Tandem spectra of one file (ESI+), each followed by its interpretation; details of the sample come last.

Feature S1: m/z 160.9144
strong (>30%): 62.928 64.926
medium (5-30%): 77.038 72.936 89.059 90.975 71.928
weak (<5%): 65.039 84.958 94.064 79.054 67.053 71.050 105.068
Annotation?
Reads as inorganic or metal-containing ion. RT 546 s.

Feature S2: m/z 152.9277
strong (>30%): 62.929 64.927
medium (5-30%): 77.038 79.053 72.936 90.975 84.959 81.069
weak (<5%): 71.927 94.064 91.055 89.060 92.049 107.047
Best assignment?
Reads as inorganic or metal-containing ion. RT 550 s.

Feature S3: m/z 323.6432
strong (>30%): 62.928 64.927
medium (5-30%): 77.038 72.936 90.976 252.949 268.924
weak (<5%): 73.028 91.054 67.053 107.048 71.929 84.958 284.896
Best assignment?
Reads as inorganic or metal-containing ion. RT 553 s.

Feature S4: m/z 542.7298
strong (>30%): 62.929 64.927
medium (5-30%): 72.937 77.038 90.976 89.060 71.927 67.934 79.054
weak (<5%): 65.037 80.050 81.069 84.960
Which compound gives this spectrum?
Reads as inorganic or metal-containing ion. RT 546 s.

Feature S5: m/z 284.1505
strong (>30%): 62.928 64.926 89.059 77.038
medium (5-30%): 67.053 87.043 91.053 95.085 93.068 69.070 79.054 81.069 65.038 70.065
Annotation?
Best ion formula, uncertain: C11H26NO5S+. The call may need more than this one scan. RT 227 s.
Assigned peaks: 65.038: C5H5+; 67.053: C5H7+; 69.070: C5H9+; 70.065: C4H8N+; 77.038: C6H5+; 79.054: C6H7+; 81.069: C6H9+; 87.043: C4H7O2+; 89.059: C4H9O2+; 95.085: C7H11+

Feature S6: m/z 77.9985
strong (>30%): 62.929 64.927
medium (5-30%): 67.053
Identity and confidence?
Reads as inorganic or metal-containing ion. RT 586 s.

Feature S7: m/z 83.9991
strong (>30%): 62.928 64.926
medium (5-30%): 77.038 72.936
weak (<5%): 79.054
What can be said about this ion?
Reads as inorganic or metal-containing ion. RT 559 s.

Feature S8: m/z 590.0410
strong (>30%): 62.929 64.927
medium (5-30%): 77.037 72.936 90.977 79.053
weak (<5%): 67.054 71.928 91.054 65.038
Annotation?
Reads as inorganic or metal-containing ion. RT 551 s.

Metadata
Acquired on: 6540 Q-TOF LC/MS
Preparation in this study: Purified toxin standards analysed by reverse-phase LC-MS/MS on an Agilent 6540 Q-TOF.
Material: azaspiracid AZA-8
Run type: standard
Title: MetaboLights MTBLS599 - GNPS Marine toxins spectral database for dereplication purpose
